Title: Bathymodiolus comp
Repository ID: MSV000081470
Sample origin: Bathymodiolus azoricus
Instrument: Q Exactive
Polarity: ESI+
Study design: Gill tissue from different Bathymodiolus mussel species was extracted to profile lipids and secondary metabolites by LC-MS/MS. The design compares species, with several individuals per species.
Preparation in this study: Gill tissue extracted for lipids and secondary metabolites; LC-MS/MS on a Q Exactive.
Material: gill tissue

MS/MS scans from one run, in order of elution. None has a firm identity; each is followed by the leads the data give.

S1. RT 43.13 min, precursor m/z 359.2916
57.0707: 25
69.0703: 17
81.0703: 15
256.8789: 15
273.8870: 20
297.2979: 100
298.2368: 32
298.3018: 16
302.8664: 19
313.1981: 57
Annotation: Low-mass fragments fit 81.0703 C6H9+, 69.0703 C5H9+, 57.0707 C4H9+. Formula: undetermined. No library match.

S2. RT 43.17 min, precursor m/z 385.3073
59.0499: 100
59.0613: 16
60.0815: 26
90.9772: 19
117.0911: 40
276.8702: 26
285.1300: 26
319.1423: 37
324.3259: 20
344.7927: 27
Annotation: Low-mass fragments fit 117.0911 C6H13O2+, 60.0815 C3H10N+, 59.0499 C3H7O+. Formula: undetermined. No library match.

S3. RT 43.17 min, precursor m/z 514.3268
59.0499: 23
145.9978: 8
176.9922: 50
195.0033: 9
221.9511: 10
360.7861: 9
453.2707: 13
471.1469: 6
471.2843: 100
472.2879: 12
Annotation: Tentatively the lipid LPE O-20:2 (C25H50NO6P, [M+Na]+). (p = 0.70).
Assigned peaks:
m/z 471.2843 C23H45NaO6P+ (loss of C2H5N)
m/z 195.0033 C3H9NaO6P+
m/z 176.9922 C3H7NaO5P+
m/z 145.9978 C2H6NNaO3P+
m/z 59.0499 C3H7O+

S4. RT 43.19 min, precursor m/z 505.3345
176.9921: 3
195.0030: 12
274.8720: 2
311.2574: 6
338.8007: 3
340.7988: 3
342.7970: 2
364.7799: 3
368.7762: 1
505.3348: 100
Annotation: Best ion formula, uncertain: C24H50NaO9+. This ion alone may not settle the call.

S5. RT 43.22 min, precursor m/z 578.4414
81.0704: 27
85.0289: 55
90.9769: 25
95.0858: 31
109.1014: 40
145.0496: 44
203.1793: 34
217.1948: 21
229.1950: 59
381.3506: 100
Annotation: Ion C34H60NO6+, likely [M+NH4]+ of C34H56O6; structure open. Likely class: Steroids and steroid derivatives. (p = 0.97).
Assigned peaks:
m/z 229.1950 C17H25+
m/z 217.1948 C16H25+
m/z 203.1793 C15H23+
m/z 145.0496 C6H9O4+
m/z 109.1014 C8H13+
m/z 95.0858 C7H11+
m/z 85.0289 C4H5O2+
m/z 81.0704 C6H9+

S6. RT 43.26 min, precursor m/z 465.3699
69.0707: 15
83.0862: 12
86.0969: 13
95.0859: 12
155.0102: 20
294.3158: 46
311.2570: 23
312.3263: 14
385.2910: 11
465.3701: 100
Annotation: Low-mass fragments fit 95.0859 C7H11+, 86.0969 C5H12N+, 83.0862 C6H11+, 69.0707 C5H9+. Formula: undetermined. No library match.

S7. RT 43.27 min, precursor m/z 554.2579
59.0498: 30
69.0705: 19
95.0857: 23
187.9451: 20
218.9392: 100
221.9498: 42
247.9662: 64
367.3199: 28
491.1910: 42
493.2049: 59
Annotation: Low-mass fragments fit 95.0857 C7H11+, 69.0705 C5H9+, 59.0498 C3H7O+. Formula: undetermined. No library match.

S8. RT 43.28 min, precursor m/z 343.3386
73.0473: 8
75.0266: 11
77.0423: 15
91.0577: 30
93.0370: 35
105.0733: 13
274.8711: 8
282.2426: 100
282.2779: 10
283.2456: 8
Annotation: Formula: undetermined. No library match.

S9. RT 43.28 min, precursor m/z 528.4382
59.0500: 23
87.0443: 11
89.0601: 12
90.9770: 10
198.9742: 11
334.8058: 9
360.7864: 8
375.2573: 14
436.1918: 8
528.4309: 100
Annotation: Low-mass fragments fit 89.0601 C4H9O2+, 87.0443 C4H7O2+, 59.0500 C3H7O+. Possible markers: 89.0601 (polyethylene glycol unit). Formula: undetermined. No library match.

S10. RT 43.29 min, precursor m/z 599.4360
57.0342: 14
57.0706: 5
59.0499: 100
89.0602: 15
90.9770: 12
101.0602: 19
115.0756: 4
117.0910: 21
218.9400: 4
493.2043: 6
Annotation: Tentatively CC(O)COC(C)COC(C)COC(C)COC(C)COCC(C)OCC(C)OCC(C)OCC(C)OCC(C)O or a related isomer (C30H62O11, [M+H]+). Likely class: Organooxygen compounds. (p = 0.52).
Ranked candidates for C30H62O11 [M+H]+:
PPG (10), CC(O)COC(C)COC(C)COC(C)COC(C)COC(C)COC(C)COC(C)COC(C)COC(C)CO, p=0.30
CC(O)COC(C)COC(C)COC(C)COC(C)COCC(C)OCC(C)OCC(C)OCC(C)OCC(C)O, p=0.13
none of these, p=0.57
Assigned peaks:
m/z 117.0910 C6H13O2+
m/z 115.0756 C6H11O2+
m/z 101.0602 C5H9O2+
m/z 89.0602 C4H9O2+
m/z 59.0499 C3H7O+
m/z 57.0706 C4H9+
m/z 57.0342 C3H5O+

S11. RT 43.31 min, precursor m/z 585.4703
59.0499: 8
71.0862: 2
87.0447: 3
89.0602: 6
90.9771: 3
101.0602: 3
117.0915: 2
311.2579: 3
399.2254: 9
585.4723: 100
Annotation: Best ion formula, uncertain: C32H66NaO7+. This ion alone may not settle the call. (p = 0.67).
Assigned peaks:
m/z 585.4723 C32H66NaO7+ precursor
m/z 311.2579 C19H35O3+
m/z 117.0915 C6H13O2+
m/z 101.0602 C5H9O2+
m/z 87.0447 C4H7O2+
m/z 71.0862 C5H11+
m/z 59.0499 C3H7O+

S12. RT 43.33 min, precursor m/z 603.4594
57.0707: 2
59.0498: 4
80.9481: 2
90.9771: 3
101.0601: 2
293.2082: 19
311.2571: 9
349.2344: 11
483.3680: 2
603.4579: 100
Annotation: Ion C35H64NaO6+, likely [M+Na]+ of C35H64O6; structure open. (p = 0.73).
Assigned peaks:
m/z 603.4579 C35H64NaO6+ precursor
m/z 349.2344 C19H34NaO4+
m/z 311.2571 C17H36NaO3+
m/z 293.2082 C16H30NaO3+
m/z 101.0601 C5H9O2+
m/z 59.0498 C3H7O+
m/z 57.0707 C4H9+

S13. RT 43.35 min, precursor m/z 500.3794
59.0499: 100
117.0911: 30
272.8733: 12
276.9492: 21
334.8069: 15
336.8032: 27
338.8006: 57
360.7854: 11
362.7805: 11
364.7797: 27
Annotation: Composition C24H54NO9+; not identified further. This ion alone may not settle the call. Some main peaks are unassigned, so the spectrum may be mixed.

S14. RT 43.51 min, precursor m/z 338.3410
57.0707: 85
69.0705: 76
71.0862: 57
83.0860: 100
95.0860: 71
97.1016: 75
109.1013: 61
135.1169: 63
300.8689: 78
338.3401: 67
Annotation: Low-mass fragments fit 135.1169 C10H15+, 109.1013 C8H13+, 97.1016 C7H13+, 95.0860 C7H11+, 83.0860 C6H11+, 71.0862 C5H11+, 69.0705 C5H9+, 57.0707 C4H9+. Formula: undetermined. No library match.

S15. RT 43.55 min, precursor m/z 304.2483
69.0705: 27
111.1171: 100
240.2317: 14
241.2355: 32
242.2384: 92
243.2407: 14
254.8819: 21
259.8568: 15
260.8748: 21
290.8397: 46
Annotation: Tentatively 2,2,4-Trimethyl-1,3-pentadienol diisobutyrate, CC(C)C(=O)OCC(C)(C)C(OC(=O)C(C)C)C(C)C (C16H30O4, [M+NH4]+). Some main peaks are unassigned, so the spectrum may be mixed.

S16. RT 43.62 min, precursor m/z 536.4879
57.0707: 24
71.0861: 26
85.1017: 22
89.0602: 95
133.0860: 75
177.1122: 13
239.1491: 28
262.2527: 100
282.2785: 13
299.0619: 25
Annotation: Best ion formula, uncertain: C30H66NO6+. (p = 0.54).
Assigned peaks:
m/z 262.2527 C18H32N+
m/z 239.1491 C10H23O6+
m/z 85.1017 C6H13+
m/z 71.0861 C5H11+
m/z 57.0707 C4H9+

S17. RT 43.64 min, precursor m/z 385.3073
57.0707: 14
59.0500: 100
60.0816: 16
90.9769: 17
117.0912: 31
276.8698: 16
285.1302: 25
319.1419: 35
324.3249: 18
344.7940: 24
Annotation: Low-mass fragments fit 117.0912 C6H13O2+, 59.0500 C3H7O+. Formula: undetermined. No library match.

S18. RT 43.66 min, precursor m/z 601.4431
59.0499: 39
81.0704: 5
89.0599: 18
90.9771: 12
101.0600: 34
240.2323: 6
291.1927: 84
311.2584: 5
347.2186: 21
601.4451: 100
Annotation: Best ion formula, uncertain: C35H62NaO6+.
Assigned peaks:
m/z 601.4451 C35H62NaO6+ precursor
m/z 311.2584 C19H35O3+
m/z 291.1927 C16H28NaO3+
m/z 101.0600 C5H9O2+
m/z 81.0704 C6H9+
m/z 59.0499 C3H7O+

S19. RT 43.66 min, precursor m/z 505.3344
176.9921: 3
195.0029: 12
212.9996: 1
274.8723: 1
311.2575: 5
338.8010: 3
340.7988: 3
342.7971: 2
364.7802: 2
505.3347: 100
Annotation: Composition C24H50NaO9+; not identified further. This ion alone may not settle the call.

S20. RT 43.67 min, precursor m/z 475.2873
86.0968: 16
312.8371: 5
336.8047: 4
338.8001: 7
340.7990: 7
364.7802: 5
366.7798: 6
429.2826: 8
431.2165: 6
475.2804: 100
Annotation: Mass differences fit CH2O2 to 429.2826. Low-mass fragments fit 86.0968 C5H12N+. Formula: undetermined. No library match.

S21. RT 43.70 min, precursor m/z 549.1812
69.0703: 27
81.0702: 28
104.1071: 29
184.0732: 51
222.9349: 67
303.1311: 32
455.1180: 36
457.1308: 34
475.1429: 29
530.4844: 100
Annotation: Low-mass fragments fit 104.1071 C5H14NO+, 81.0702 C6H9+, 69.0703 C5H9+. Possible markers: 104.1071 (choline). Formula: undetermined. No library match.

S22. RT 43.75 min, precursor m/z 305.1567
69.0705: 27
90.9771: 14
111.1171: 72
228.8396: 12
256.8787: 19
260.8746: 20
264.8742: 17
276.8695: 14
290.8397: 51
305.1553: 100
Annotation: Low-mass fragments fit 111.1171 C8H15+, 69.0705 C5H9+. Formula: undetermined. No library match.

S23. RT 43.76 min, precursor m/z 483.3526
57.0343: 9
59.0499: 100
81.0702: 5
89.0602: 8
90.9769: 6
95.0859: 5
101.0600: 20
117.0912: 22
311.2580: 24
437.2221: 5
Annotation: Likely PPG (8), CC(O)COC(C)COC(C)COC(C)COC(C)COC(C)COC(C)COC(C)CO or a close isomer (C24H50O9, [M+H]+). Likely class: Organooxygen compounds. (p = 0.80).
Ranked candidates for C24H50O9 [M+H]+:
PPG (8), CC(O)COC(C)COC(C)COC(C)COC(C)COC(C)COC(C)COC(C)CO, p=0.23
CC(O)COC(C)COC(C)COC(C)COCC(C)OCC(C)OCC(C)OCC(C)O, p=0.13
none of these, p=0.64
Assigned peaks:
m/z 117.0912 C6H13O2+
m/z 101.0600 C5H9O2+
m/z 95.0859 C7H11+
m/z 89.0602 C4H9O2+
m/z 81.0702 C6H9+
m/z 59.0499 C3H7O+
m/z 57.0343 C3H5O+

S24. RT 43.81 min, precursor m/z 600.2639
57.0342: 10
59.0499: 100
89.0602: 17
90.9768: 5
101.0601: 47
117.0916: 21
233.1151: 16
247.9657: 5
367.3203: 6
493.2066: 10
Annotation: Low-mass fragments fit 117.0916 C6H13O2+, 101.0601 C5H9O2+, 89.0602 C4H9O2+, 59.0499 C3H7O+, 57.0342 C3H5O+. Possible markers: 89.0602 (polyethylene glycol unit). Formula: undetermined. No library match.

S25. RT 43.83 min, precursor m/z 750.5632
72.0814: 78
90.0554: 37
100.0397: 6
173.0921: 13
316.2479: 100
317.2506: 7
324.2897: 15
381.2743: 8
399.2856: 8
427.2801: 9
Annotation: Low-mass fragments fit 173.0921 C7H13N2O3+, 100.0397 C4H6NO2+, 90.0554 C3H8NO2+, 72.0814 C4H10N+. Formula: undetermined. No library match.

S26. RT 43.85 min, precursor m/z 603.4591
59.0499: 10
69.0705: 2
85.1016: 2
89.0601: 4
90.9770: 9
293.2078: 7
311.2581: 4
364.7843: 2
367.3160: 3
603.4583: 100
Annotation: Best ion formula, uncertain: C35H64NaO6+. This scan alone may not settle the call.

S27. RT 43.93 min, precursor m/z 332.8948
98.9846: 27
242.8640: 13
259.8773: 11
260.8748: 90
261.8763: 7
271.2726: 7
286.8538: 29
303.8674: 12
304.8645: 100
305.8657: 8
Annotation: Reads as inorganic or metal-containing ion. (p = 0.80)

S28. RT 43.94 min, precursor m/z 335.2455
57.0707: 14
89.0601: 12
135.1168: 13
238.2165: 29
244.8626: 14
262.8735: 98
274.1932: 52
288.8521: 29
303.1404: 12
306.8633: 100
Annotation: Low-mass fragments fit 135.1168 C10H15+, 89.0601 C4H9O2+, 57.0707 C4H9+. Formula: undetermined. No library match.

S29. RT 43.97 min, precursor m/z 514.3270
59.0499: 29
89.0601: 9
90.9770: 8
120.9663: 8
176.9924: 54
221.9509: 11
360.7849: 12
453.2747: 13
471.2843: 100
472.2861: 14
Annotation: Tentatively the lipid LPE O-20:2 (C25H50NO6P, [M+Na]+). (p = 0.70).
Assigned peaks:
m/z 471.2843 C23H45NaO6P+ (loss of C2H5N)
m/z 453.2747 C23H43NaO5P+ (loss of C2H7NO)
m/z 176.9924 C3H7NaO5P+
m/z 59.0499 C3H7O+

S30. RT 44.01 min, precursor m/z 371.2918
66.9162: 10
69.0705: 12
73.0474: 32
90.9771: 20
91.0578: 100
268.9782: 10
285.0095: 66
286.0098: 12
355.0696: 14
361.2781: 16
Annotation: Best ion formula, uncertain: C23H40NaO2+. This ion alone may not settle the call. Some main peaks are unassigned, so the spectrum may be mixed.

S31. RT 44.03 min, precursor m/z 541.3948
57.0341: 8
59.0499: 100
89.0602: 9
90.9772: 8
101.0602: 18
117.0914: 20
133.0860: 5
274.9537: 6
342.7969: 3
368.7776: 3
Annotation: Tentatively PPG (9), CC(O)COC(C)COC(C)COC(C)COC(C)COC(C)COC(C)COC(C)COC(C)CO (C27H56O10, [M+H]+). Likely class: Organooxygen compounds. (p = 0.62).
Ranked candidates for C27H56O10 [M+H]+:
PPG (9), CC(O)COC(C)COC(C)COC(C)COC(C)COC(C)COC(C)COC(C)COC(C)CO, p=0.62
none of these, p=0.38
Assigned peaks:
m/z 133.0860 C6H13O3+
m/z 117.0914 C6H13O2+
m/z 101.0602 C5H9O2+
m/z 89.0602 C4H9O2+
m/z 59.0499 C3H7O+
m/z 57.0341 C3H5O+

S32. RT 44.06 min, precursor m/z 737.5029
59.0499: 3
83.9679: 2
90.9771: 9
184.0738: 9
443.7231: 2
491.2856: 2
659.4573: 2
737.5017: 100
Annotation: Mass differences fit C6H6 to 659.4573. Low-mass fragments fit 59.0499 C3H7O+. Formula: undetermined. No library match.

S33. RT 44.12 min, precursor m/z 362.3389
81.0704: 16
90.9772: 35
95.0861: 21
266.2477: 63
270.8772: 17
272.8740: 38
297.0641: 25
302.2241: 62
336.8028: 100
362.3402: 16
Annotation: Best ion formula, uncertain: C22H45NNaO+. This ion alone may not settle the call. Some main peaks are unassigned, so the spectrum may be mixed.

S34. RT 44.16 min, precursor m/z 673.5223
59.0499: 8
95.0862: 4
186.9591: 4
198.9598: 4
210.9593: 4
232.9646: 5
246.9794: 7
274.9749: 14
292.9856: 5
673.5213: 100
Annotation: Composition C36H74NaO9+; not identified further. This ion alone may not settle the call.
